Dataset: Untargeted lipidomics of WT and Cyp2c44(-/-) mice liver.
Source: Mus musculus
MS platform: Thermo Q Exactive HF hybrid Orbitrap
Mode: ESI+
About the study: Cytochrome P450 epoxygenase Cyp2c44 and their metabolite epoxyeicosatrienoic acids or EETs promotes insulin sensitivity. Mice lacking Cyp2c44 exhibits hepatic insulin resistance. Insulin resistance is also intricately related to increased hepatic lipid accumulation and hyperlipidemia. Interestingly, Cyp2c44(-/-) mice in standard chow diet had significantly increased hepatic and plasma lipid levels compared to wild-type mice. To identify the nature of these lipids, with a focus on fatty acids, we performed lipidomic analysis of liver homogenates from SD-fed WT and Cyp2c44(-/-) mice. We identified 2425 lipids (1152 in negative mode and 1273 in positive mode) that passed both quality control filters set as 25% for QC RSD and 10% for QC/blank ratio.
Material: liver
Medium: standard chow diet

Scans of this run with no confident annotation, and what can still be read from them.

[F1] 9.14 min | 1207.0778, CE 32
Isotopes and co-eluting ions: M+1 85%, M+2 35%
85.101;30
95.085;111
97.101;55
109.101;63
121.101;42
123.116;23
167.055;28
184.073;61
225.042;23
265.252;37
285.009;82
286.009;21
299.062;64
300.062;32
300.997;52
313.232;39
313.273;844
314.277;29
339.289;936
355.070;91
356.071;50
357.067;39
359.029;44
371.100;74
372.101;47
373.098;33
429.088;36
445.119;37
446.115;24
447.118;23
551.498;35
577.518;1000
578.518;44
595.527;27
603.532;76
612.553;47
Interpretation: Ion formula C74H144NO10+; adduct and structure open. Class: Glycerolipids. This ion alone may not settle the call.

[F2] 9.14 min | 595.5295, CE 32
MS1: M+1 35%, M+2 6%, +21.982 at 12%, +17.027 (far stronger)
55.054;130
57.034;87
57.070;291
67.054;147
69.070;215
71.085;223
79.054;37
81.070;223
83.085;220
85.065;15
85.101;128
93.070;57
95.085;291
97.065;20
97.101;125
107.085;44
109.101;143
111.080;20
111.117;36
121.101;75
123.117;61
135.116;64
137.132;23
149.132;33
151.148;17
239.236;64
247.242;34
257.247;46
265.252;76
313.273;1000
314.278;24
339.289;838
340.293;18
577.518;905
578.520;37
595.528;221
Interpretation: Mass differences fit H2O to 577.518. Ion formula probably C37H71O5+.

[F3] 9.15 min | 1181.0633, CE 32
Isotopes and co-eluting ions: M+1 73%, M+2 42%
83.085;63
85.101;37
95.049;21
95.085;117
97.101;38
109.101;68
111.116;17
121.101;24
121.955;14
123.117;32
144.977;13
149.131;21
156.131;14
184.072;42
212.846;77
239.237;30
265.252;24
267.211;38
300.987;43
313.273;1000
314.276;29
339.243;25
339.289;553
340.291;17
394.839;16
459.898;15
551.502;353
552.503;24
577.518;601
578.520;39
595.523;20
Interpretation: Low-mass fragments fit 109.101 C8H13+, 95.085 C7H11+, 83.085 C6H11+.

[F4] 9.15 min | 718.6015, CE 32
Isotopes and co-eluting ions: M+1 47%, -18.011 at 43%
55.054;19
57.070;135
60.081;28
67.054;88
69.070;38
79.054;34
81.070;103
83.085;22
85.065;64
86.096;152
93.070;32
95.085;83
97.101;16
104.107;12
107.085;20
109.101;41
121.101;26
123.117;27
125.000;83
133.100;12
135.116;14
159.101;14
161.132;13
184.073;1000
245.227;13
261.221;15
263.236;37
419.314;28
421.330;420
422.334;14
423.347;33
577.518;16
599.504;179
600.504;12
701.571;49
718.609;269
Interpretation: Low-mass fragments fit 95.085 C7H11+, 86.096 C5H12N+, 81.070 C6H9+, 67.054 C5H7+, 57.070 C4H9+.

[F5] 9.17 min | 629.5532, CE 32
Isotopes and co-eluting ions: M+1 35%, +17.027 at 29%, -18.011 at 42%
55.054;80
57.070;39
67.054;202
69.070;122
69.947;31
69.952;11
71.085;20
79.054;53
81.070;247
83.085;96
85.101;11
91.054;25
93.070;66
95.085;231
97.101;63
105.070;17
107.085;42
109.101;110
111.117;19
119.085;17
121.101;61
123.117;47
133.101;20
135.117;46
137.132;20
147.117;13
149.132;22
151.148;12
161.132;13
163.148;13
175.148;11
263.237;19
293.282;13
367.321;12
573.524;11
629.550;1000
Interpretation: Ion formula probably C41H73O4+.

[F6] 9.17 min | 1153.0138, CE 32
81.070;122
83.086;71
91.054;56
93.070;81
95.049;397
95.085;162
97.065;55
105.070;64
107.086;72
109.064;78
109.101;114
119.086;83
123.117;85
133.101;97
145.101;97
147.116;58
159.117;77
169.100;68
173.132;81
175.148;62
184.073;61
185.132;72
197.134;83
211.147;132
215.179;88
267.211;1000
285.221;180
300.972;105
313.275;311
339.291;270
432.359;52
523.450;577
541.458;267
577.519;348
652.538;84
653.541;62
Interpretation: Low-mass fragments fit 145.101 C11H13+, 133.101 C10H13+, 109.101 C8H13+, 95.085 C7H11+, 81.070 C6H9+.

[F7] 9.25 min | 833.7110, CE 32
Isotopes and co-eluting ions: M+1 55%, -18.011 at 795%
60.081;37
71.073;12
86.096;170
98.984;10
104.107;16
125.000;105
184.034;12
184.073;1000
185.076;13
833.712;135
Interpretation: C47H98N2O7P+; most likely C47H97N2O7P as [M+H]+. No structure assigned.

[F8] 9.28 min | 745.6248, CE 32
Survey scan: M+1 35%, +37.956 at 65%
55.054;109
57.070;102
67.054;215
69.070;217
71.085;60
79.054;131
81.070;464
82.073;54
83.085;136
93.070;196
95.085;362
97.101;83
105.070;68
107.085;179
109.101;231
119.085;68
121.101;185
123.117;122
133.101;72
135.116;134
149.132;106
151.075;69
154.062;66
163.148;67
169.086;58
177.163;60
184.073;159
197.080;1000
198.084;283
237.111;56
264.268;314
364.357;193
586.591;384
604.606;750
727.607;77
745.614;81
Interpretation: Mass differences fit C2H8NO4P to 604.606. Ion formula C42H86N2O6P+; adduct and structure open. Class: Organic phosphoric acids and derivatives. A better scan would help confirm this.

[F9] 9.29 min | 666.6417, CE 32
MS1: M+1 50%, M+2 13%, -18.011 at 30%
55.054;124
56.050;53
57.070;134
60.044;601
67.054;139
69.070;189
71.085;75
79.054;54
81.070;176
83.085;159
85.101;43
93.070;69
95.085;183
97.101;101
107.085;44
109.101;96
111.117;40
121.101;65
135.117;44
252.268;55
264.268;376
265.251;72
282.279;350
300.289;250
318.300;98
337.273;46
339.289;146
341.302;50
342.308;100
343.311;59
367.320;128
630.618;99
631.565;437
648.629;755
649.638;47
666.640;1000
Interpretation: Mass differences fit H2O to 648.629, 2 H2O to 630.618. A weak lead: Cer 42:1;O3, C42H83NO4, [M+H]+.

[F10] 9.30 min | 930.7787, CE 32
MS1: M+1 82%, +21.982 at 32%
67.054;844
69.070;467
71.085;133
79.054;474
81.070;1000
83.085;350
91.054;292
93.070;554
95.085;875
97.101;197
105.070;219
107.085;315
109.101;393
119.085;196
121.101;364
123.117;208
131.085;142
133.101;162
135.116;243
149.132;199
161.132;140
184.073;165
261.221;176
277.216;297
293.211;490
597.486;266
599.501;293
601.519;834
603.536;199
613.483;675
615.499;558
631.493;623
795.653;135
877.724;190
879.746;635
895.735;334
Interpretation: Ion formula probably C57H104NO8+.

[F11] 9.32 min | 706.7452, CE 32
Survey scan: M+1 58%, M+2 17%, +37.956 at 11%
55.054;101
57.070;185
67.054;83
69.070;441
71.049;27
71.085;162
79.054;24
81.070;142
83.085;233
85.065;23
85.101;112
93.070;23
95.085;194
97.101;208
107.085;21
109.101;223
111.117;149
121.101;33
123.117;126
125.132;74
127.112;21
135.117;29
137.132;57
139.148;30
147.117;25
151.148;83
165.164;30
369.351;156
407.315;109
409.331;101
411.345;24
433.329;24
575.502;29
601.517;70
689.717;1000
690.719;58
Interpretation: Mass differences fit NH3 to 689.717. Low-mass fragments fit 109.101 C8H13+, 97.101 C7H13+, 95.085 C7H11+, 83.085 C6H11+, 69.070 C5H9+.

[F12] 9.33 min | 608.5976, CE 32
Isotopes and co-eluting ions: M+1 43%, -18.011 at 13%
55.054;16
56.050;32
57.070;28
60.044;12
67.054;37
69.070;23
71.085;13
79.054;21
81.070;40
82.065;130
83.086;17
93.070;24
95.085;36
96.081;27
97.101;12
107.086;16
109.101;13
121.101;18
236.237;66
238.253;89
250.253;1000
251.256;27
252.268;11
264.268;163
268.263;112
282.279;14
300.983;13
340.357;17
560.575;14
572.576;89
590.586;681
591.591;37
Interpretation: Mass differences fit H2O to 590.586. C39H78NO3+; most likely C39H77NO3 as [M+H]+. No structure assigned. Class: Sphingolipids.

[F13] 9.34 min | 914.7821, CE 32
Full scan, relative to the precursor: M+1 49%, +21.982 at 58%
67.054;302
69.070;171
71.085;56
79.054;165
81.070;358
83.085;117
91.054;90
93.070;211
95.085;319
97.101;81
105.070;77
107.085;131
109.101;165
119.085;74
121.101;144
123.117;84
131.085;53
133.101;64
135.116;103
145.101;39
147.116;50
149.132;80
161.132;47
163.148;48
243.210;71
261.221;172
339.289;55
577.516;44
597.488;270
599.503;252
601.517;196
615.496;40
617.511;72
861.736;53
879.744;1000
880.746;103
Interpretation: Mass differences fit H2O + NH3 to 879.744. C57H104NO7+; most likely C57H100O7 as [M+NH4]+. No structure assigned. Class: Glycerolipids.

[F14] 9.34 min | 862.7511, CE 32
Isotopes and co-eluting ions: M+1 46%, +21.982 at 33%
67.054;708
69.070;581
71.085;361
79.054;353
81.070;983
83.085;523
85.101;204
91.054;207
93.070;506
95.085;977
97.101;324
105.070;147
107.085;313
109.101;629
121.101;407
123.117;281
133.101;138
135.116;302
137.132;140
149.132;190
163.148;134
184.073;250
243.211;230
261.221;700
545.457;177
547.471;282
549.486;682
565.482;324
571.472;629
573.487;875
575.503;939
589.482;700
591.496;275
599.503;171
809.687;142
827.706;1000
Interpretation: Ion formula probably C53H100NO7+.

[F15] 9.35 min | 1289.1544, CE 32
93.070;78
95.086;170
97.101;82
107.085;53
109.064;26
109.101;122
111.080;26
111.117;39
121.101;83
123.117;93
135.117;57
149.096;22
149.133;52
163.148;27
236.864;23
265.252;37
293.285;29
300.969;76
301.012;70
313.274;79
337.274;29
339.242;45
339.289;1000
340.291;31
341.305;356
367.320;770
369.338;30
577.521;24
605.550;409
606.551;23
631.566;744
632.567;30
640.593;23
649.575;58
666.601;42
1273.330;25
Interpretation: Low-mass fragments fit 135.117 C10H15+, 109.101 C8H13+, 97.101 C7H13+, 95.086 C7H11+, 93.070 C7H9+.
